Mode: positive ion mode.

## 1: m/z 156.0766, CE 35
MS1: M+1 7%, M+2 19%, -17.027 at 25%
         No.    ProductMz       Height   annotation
           1      95.0607           23 C5H7N2+ (loss of CH3NO2)
           2     110.0716          100 C5H8N3+ (loss of CH2O2)
           3     110.1056            6
           4     130.9757            4
           5     156.0766           22  precursor
What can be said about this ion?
Ion C6H10N3O2+, likely [M+H]+ of C6H9N3O2; structure open. Confidence 0.72. Elutes at 707 s.
Chance of each structure for C6H9N3O2 [M+H]+: 0.38 histidine, NC(Cc1c[nH]cn1)C(=O)O; 0.08 3-Imidazolyl-alanine, NC(Cc1ncc[nH]1)C(=O)O; 0.03 Cc1ncc(N)n1CC(=O)O (in silico); 0.51 something else

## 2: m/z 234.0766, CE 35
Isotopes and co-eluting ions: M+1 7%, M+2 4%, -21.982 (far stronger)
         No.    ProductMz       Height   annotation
           1     112.0735           22 C4H11NNaO+
           2     144.9930          100 C3H6NaO3S+ (loss of C4H11NO)
           3     163.0040            2
           4     178.1218            2
           5     186.0198           23
           6     201.0049            2
           7     216.1234            3
           8     234.0766           33  precursor
Annotation?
Tentatively C[N+](C)(CCO)CCCS(=O)(=O)[O-] (C7H17NO4S, [M+Na]+). Likely class: Organic sulfonic acids and derivatives. Confidence 0.53. Elutes at 708 s.
Chance of each structure for C7H17NO4S [M+Na]+: 0.53 C[N+](C)(CCO)CCCS(=O)(=O)[O-]; 0.47 something else

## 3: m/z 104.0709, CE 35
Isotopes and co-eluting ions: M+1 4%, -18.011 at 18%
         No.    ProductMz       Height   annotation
           1      58.0658          100 C3H8N+ (loss of CH2O2)
           2      60.0816           27 C3H10N+ (loss of CO2)
           3      62.9299           65
           4      86.0604           50 C4H8NO+ (loss of H2O)
           5     104.0713           78  precursor
Best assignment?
Ion C4H10NO2+, likely [M+H]+ of C4H9NO2; structure open. Confidence 0.84. Elutes at 711 s.

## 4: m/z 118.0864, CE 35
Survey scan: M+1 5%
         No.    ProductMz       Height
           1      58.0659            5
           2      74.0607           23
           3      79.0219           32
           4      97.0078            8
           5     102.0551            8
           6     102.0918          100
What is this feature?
Composition C5H12NO2+; not identified further. Elutes at 714 s.

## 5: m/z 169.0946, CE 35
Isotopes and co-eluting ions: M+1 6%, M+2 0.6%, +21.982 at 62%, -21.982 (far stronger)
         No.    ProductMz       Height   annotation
           1     110.8770            4
           2     152.0686            7 C6H11NNaO2+ (loss of NH3)
           3     169.0950          100  precursor
Annotation?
Tentative composition C6H14N2NaO2+. This scan alone may not settle the call. Confidence 0.75. Elutes at 717 s.

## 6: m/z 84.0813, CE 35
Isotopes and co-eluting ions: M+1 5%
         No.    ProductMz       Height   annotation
           1      56.0502            1 C3H6N+ (loss of C2H4)
           2      67.0549            2 C5H7+ (loss of NH3)
           3      69.0580            1
           4      84.0813          100  precursor
What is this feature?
Ion C5H10N+, likely [M+H]+ of C5H9N; structure open. Confidence 0.81. Elutes at 717 s.

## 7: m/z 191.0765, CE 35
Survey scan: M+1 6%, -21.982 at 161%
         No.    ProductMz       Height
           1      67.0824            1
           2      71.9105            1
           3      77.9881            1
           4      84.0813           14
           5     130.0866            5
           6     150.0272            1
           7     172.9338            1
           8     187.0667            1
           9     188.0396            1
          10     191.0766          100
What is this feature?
Unknown. Elutes at 718 s.

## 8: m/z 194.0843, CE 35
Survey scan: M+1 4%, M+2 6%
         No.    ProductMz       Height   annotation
           1      67.9202            3
           2      71.0735            9
           3      72.0814           93    C4H10N+
           4      72.9827            3
           5     123.0112           31 C3H7O3S+ (loss of C4H9N)
           6     141.0217            3
           7     147.0798            7
           8     148.1122            7
           9     164.0374           11 C5H10NO3S+ (loss of C2H6)
          10     194.0845          100  precursor
What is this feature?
Tentative composition C7H16NO3S+. Confidence 0.77. Elutes at 721 s.

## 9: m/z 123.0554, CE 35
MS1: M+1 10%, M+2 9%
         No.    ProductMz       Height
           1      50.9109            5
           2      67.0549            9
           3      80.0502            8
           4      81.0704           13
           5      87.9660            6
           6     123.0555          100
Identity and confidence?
Tentative composition C6H7N2O+. Elutes at 727 s.

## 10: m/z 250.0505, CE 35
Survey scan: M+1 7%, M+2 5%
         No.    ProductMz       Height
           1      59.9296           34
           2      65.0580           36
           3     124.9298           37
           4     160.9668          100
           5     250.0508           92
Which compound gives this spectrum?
Likely inorganic or metal-containing ion. Confidence 0.65. Elutes at 727 s.

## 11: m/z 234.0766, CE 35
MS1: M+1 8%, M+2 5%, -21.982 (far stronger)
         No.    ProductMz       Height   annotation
           1      75.0101            2
           2      77.0874            2
           3     110.8429            2
           4     112.0735           20 C4H11NNaO+
           5     144.9930          100 C3H6NaO3S+ (loss of C4H11NO)
           6     186.0194           21
           7     234.0765           32  precursor
Which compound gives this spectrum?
Tentatively C[N+](C)(CCO)CCCS(=O)(=O)[O-] (C7H17NO4S, [M+Na]+). Likely class: Organic sulfonic acids and derivatives. Confidence 0.52. Elutes at 730 s.
Chance of each structure for C7H17NO4S [M+Na]+: 0.52 C[N+](C)(CCO)CCCS(=O)(=O)[O-]; 0.48 something else

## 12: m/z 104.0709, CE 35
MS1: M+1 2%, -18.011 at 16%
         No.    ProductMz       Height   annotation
           1      58.0659          100 C3H8N+ (loss of CH2O2)
           2      62.9298           45
           3      86.0605           82 C4H8NO+ (loss of H2O)
           4     104.0712           88  precursor
What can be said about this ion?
Tentative composition C4H10NO2+. Confidence 0.84. Elutes at 734 s.
Chance of each structure for C4H9NO2 [M+H]+: 0.23 1-amino-1-hydroxybutan-2-one, CCC(=O)C(N)O; 0.05 N-(2-hydroxypropan-2-yl)formamide, CC(C)(O)NC=O; 0.72 something else

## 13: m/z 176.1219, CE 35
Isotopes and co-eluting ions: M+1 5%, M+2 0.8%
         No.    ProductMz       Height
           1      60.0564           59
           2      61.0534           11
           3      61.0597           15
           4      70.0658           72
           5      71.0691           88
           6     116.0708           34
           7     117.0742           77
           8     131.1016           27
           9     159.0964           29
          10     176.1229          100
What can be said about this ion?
Composition C6H15N4O2+; not identified further. The selected precursor is its M+1 isotope peak. Elutes at 740 s.

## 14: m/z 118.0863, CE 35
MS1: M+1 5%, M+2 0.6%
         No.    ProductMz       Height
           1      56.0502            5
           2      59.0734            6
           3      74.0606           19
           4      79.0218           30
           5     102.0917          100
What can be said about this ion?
Composition C5H12NO2+; not identified further. Elutes at 743 s.

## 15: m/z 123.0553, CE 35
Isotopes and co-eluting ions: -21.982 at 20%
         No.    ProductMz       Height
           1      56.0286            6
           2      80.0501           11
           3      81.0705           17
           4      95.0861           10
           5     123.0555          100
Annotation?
Tentative composition C6H7N2O+. Elutes at 750 s.

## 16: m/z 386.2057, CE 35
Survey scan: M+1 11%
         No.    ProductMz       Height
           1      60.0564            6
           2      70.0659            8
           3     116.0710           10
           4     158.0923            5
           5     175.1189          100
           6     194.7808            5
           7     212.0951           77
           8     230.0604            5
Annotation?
Fragments with one fitting formula: 116.0710 C5H10NO2+, 70.0659 C4H8N+. Elutes at 750 s.

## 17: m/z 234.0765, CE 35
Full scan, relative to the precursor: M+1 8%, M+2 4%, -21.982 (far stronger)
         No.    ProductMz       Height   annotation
           1     112.0736           21 C4H11NNaO+
           2     144.9930          100 C3H6NaO3S+ (loss of C4H11NO)
           3     163.0041            3
           4     186.0198           20
           5     234.0768           32  precursor
What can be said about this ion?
Tentatively C[N+](C)(CCO)CCCS(=O)(=O)[O-] (C7H17NO4S, [M+Na]+). Confidence 0.53. Elutes at 753 s.
Chance of each structure for C7H17NO4S [M+Na]+: 0.53 C[N+](C)(CCO)CCCS(=O)(=O)[O-]; 0.47 something else

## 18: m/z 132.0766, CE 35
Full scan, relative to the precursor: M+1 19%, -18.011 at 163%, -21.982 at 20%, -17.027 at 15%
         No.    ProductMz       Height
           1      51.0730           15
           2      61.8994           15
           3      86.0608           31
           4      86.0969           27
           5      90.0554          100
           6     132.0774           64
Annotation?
Fragments with one fitting formula: 90.0554 C3H8NO2+, 86.0608 C4H8NO+. Elutes at 754 s.

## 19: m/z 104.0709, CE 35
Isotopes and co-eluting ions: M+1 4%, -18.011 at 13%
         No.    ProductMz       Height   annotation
           1      57.0344           19 C3H5O+ (loss of CH5NO)
           2      58.0658           86 C3H8N+ (loss of CH2O2)
           3      60.0815           17 C3H10N+ (loss of CO2)
           4      62.9298           42
           5      86.0606          100 C4H8NO+ (loss of H2O)
           6     104.0712           76  precursor
What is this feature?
[M+H]+ of C4H9NO2; a weak lead is 3-aminoisobutanoic acid, CC(CN)C(=O)O or something close to it. Confidence 0.67. Elutes at 759 s.
Chance of each structure for C4H9NO2 [M+H]+: 0.38 3-aminoisobutanoic acid, CC(CN)C(=O)O; 0.62 something else

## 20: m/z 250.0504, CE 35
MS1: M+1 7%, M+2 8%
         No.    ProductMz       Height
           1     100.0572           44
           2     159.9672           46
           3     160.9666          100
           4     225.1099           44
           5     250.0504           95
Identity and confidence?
Composition C7H17KNO4S+; not identified further. Another ion of the same compound would help confirm this. Elutes at 763 s.

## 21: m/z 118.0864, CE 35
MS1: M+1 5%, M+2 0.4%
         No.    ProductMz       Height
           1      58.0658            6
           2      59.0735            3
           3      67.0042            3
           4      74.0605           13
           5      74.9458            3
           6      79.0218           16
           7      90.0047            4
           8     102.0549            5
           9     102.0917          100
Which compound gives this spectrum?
Composition C5H12NO2+; not identified further. Elutes at 766 s.

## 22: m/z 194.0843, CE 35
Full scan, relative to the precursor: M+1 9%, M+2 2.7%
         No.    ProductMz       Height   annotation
           1      71.0740            8
           2      71.0776            3
           3      72.0814           97    C4H10N+
           4      91.0551            7      C7H7+
           5     123.0110           29 C3H7O3S+ (loss of C4H9N)
           6     135.0443            7
           7     147.0809           16
           8     148.1119            6
           9     164.0379           11 C5H10NO3S+ (loss of C2H6)
          10     194.0846          100  precursor
What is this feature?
Tentative composition C7H16NO3S+. Confidence 0.77. Elutes at 770 s.

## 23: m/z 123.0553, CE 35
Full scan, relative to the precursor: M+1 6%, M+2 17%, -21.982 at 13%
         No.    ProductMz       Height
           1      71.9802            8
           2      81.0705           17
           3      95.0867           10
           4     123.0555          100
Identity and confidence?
Composition C6H7N2O+; not identified further. This scan alone may not settle the call. Elutes at 772 s.

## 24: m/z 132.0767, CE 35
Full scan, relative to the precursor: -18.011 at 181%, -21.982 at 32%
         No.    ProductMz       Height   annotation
           1      86.0611           27
           2      86.0972           21
           3      90.0556          100 C3H8NO2+ (loss of CH2N2)
           4      91.0550           20
           5     100.0133           22
           6     132.0770           83  precursor
Which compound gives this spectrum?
Tentative composition C4H10N3O2+. Confidence 0.55. Elutes at 776 s.
Chance of each structure for C4H9N3O2 [M+H]+: 0.44 Creatine, CN(CC(=O)O)C(=N)N; 0.56 something else

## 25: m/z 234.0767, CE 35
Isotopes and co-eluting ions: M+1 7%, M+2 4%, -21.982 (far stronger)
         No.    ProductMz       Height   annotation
           1      73.0570            2
           2      77.8915            2
           3      89.0022            2
           4     112.0737           18 C4H11NNaO+
           5     144.9930          100 C3H6NaO3S+ (loss of C4H11NO)
           6     157.9703            2
           7     163.0039            3
           8     183.8993            2
           9     186.0196           16
          10     234.0768           36  precursor
Identity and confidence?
Tentatively C[N+](C)(CCO)CCCS(=O)(=O)[O-] (C7H17NO4S, [M+Na]+). Likely class: Organic sulfonic acids and derivatives. Confidence 0.53. Elutes at 776 s.
Chance of each structure for C7H17NO4S [M+Na]+: 0.53 C[N+](C)(CCO)CCCS(=O)(=O)[O-]; 0.47 something else

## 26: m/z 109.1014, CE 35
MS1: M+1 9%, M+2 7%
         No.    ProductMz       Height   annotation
           1      54.9614            8
           2      67.0549          100 C5H7+ (loss of C3H6)
           3      69.0706           10 C5H9+ (loss of C3H4)
           4      73.8911           10
           5      81.0704           41 C6H9+ (loss of C2H4)
           6     109.1015           93  precursor
What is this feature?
Tentative composition C8H13+. Confidence 0.72. Elutes at 779 s.

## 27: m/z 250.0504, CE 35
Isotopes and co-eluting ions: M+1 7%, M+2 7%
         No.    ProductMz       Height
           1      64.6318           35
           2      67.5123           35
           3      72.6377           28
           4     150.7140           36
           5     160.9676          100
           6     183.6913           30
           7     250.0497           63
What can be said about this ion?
Composition C7H17KNO4S+; not identified further. Another ion of the same compound would help confirm this. Some main peaks are unassigned, so the spectrum may be mixed. Elutes at 786 s.

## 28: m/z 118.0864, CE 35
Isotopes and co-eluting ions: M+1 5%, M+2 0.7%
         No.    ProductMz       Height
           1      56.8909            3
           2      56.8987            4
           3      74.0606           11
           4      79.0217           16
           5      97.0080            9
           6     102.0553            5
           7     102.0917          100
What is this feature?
Composition C5H12NO2+; not identified further. Elutes at 792 s.

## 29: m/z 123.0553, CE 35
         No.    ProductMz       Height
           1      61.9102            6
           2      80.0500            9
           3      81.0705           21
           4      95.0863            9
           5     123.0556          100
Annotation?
Tentative composition C6H7N2O+. The spectrum may be mixed. Elutes at 795 s.

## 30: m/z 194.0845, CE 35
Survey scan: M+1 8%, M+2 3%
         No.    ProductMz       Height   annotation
           1      71.0737            9
           2      72.0815          100    C4H10N+
           3      84.0816            4
           4     123.0112           31 C3H7O3S+ (loss of C4H9N)
           5     141.0213            4
           6     147.0802           20
           7     148.1120            5
           8     164.0379            6 C5H10NO3S+ (loss of C2H6)
           9     194.0847           98  precursor
Which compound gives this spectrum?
Tentative composition C7H16NO3S+. Confidence 0.77. Elutes at 795 s.

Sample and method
Species: Mus musculus
Acquired on: Thermo Q Exactive Orbitrap
Preparation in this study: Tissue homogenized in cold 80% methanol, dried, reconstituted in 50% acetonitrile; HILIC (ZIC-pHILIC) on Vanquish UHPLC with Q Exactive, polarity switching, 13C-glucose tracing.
Genotype: wild type
Method: HILIC, polarity switching, 13C-glucose tracing
Material: placenta
Sample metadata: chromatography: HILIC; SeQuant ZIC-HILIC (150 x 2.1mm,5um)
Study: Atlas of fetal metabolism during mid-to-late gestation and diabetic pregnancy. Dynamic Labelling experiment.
